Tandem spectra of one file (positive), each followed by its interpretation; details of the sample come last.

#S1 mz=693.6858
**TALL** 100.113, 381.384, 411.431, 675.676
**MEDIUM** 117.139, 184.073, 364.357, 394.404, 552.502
Tentative composition C44H89N2O3+. It comes off at 19.1 min.

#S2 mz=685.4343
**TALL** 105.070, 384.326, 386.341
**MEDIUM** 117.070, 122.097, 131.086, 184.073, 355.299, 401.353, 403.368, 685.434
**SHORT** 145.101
Ion formula C42H63NaO4P+; adduct and structure open. Another ion of the same compound would help confirm this. It comes off at 19.1 min.

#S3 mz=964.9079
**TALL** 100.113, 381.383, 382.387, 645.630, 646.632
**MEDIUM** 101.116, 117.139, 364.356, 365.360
Fragments with one fitting formula: 117.139 C6H17N2+, 100.113 C6H14N+. It comes off at 19.2 min.

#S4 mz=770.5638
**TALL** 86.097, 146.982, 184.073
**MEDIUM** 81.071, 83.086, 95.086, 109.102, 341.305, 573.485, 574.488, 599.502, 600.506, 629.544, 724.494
Fragments with one fitting formula: 109.102 C8H13+, 95.086 C7H11+, 86.097 C5H12N+, 83.086 C6H11+, 81.071 C6H9+. It comes off at 19.3 min.

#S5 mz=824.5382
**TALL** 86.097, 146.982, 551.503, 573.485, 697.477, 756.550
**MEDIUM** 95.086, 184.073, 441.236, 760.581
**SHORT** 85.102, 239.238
Fragments with one fitting formula: 95.086 C7H11+, 86.097 C5H12N+. It comes off at 19.3 min.

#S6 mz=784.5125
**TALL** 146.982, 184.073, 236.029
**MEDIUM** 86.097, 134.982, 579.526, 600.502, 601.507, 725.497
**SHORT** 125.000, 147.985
Tentative composition C40H76NNaO10P+. Another ion of the same compound would help confirm this. It comes off at 19.3 min.
Peak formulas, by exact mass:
  601.507 = C35H69O7+
  600.502 = C38H66NO4+
  146.982 = C2H5NaO4P+
  134.982 = CH5NaO4P+
  86.097 = C5H12N+

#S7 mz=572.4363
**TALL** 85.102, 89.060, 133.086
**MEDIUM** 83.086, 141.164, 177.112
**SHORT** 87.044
[M+NH4]+ of C28H58O10; a weak lead is CCCCCCCCCCOCCOCCOCCOCCOCCOCCOCCOCCOCCO or something close to it. Class: Organooxygen compounds. It comes off at 19.4 min.
Structure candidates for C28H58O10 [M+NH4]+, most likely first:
  CCCCCCCCCCOCCOCCOCCOCCOCCOCCOCCOCCOCCO (0.32)
  CC(C)CCCCCCCOCCOCCOCCOCCOCCOCCOCCOCCOCCO (0.04)
  something else (0.64)
Peak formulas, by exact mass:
  177.112 = C8H17O4+
  141.164 = C10H21+
  133.086 = C6H13O3+
  89.060 = C4H9O2+
  87.044 = C4H7O2+
  85.102 = C6H13+
  83.086 = C6H11+

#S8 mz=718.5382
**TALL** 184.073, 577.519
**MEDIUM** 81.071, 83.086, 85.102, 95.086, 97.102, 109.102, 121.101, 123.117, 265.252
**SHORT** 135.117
Ion formula C39H77NO8P+; adduct and structure open. It comes off at 19.4 min.

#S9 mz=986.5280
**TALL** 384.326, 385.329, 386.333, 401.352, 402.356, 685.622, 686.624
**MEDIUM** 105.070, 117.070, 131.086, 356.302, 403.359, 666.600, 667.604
Fragments with one fitting formula: 131.086 C10H11+, 117.070 C9H9+, 105.070 C8H9+. It comes off at 19.5 min.

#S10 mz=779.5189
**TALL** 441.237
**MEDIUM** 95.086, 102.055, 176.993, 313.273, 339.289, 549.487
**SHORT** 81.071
Fragments with one fitting formula: 102.055 C4H8NO2+, 95.086 C7H11+. It comes off at 19.9 min.

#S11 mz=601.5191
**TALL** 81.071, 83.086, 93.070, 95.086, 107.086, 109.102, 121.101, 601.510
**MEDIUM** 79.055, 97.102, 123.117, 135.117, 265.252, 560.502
Tentative formulas, best first: C39H69O4+ (84% of fragment height). If right, neutral C39H68O4, [M+H]+. If C39H69O4+: fragments: 135.117 C10H15+, 123.117 C9H15+, 121.101 C9H13+, 109.102 C8H13+, 107.086 C8H11+, 97.102 C7H13+, 95.086 C7H11+, 93.070 C7H9+, 83.086 C6H11+, 81.071 C6H9+, 79.055 C6H7+. It comes off at 19.9 min.

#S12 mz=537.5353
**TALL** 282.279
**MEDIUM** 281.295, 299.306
Ion formula C34H69N2O2+; adduct and structure open. It comes off at 19.9 min.

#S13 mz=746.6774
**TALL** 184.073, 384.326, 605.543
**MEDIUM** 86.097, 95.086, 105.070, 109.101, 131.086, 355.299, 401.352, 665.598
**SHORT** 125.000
Fragments with one fitting formula: 131.086 C10H11+, 109.101 C8H13+, 105.070 C8H9+, 95.086 C7H11+, 86.097 C5H12N+. It comes off at 20.0 min.

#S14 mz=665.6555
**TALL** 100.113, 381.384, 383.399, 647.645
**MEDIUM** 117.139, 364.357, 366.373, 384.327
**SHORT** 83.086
Likely formula C42H84N2O3 ([M+H]+, ion C42H85N2O3+). It comes off at 20.1 min.

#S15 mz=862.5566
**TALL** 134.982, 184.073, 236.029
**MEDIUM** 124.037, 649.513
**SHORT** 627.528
Tentative composition C46H82NNaO10P+. Another ion of the same compound would help confirm this. It comes off at 20.2 min.
Peak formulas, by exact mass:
  134.982 = CH5NaO4P+
  124.037 = C4H7NNaO2+

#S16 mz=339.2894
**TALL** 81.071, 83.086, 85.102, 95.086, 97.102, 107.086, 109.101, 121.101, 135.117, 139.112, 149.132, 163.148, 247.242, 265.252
Ion formula C21H39O3+; adduct and structure open. Class: Glycerolipids. Possibly formed in the source. It comes off at 20.3 min.
Peak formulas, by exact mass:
  163.148 = C12H19+
  149.132 = C11H17+
  139.112 = C9H15O+
  135.117 = C10H15+
  121.101 = C9H13+
  109.101 = C8H13+
  107.086 = C8H11+
  97.102 = C7H13+
  95.086 = C7H11+
  85.102 = C6H13+
  83.086 = C6H11+
  81.071 = C6H9+

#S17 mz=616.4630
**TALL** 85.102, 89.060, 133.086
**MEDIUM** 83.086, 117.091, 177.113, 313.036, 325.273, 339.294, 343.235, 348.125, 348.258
[M+NH4]+ of C30H62O11; a weak lead is CCCCCCCCCCOCCOCCOCCOCCOCCOCCOCCOCCOCCOCCO or something close to it. Class: Organooxygen compounds. It comes off at 20.3 min.
Structure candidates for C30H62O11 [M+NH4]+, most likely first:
  CCCCCCCCCCOCCOCCOCCOCCOCCOCCOCCOCCOCCOCCO (0.36)
  something else (0.64)
Peak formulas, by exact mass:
  177.113 = C8H17O4+
  133.086 = C6H13O3+
  117.091 = C6H13O2+
  89.060 = C4H9O2+
  85.102 = C6H13+
  83.086 = C6H11+

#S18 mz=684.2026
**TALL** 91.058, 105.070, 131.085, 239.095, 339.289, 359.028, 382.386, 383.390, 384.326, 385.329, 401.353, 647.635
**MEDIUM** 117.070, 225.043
Fragments with one fitting formula: 117.070 C9H9+, 105.070 C8H9+. It comes off at 20.5 min.

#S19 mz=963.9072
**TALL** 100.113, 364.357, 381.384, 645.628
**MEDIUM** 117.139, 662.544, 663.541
Fragments with one fitting formula: 117.139 C6H17N2+, 100.113 C6H14N+. It comes off at 20.7 min.

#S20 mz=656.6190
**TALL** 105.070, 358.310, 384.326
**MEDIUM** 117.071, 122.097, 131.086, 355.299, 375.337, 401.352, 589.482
Tentative composition C40H82NO5+. It comes off at 20.7 min.
Peak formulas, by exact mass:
  131.086 = C10H11+
  117.071 = C9H9+
  105.070 = C8H9+

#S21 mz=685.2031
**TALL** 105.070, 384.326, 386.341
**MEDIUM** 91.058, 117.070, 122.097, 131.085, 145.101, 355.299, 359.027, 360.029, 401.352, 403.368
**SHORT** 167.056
Fragments with one fitting formula: 131.085 C10H11+, 122.097 C8H12N+, 117.070 C9H9+, 105.070 C8H9+. It comes off at 20.7 min.

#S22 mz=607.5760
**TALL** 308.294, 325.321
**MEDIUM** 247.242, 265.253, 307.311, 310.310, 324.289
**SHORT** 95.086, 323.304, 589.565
Likely formula C38H74N2O3 ([M+H]+, ion C38H75N2O3+). It comes off at 20.8 min.

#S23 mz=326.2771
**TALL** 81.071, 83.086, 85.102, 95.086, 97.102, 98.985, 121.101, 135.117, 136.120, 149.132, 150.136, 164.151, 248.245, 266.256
Tentative composition C20H37O3+. What was isolated is the M+1 isotope of that ion. It comes off at 21.0 min.

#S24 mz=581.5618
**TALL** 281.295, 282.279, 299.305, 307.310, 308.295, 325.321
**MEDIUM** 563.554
Likely formula C36H72N2O3 ([M+H]+, ion C36H73N2O3+). It comes off at 21.0 min.

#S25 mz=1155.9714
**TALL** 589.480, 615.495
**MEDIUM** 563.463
Tentative composition C70H132NaO10+. Another ion of the same compound would help confirm this. Some main peaks are unassigned, so the spectrum may be mixed. It comes off at 21.0 min.

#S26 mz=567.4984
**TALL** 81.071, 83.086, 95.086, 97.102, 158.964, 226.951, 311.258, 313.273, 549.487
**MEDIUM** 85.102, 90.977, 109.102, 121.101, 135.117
Ion formula C35H67O5+; adduct and structure open. It comes off at 21.1 min.

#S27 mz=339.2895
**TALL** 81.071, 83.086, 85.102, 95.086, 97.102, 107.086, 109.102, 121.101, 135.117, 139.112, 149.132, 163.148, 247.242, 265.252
Ion formula C21H39O3+; adduct and structure open. Class: Glycerolipids. Possibly formed in the source. It comes off at 21.2 min.
Peak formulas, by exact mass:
  163.148 = C12H19+
  149.132 = C11H17+
  139.112 = C9H15O+
  135.117 = C10H15+
  121.101 = C9H13+
  109.102 = C8H13+
  107.086 = C8H11+
  97.102 = C7H13+
  95.086 = C7H11+
  85.102 = C6H13+
  83.086 = C6H11+
  81.071 = C6H9+

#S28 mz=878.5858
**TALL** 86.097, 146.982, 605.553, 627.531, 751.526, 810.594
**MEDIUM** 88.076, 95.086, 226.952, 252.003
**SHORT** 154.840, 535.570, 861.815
Fragments with one fitting formula: 95.086 C7H11+, 88.076 C4H10NO+, 86.097 C5H12N+. It comes off at 21.3 min.

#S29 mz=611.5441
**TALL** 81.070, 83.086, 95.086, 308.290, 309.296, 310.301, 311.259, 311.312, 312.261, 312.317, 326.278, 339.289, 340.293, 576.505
Fragments with one fitting formula: 95.086 C7H11+, 83.086 C6H11+, 81.070 C6H9+. It comes off at 21.4 min.

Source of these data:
Sample origin: Homo sapiens
Mass spectrometer: Exactive (Thermo Scientific)
Material: hepatoma cells
Extract: chloroform/methanol
Treatment: palmitate
Strain: HepG2
Title: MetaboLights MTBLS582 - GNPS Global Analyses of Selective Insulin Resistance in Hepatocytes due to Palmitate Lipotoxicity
Keywords: Homo sapiens
Accession: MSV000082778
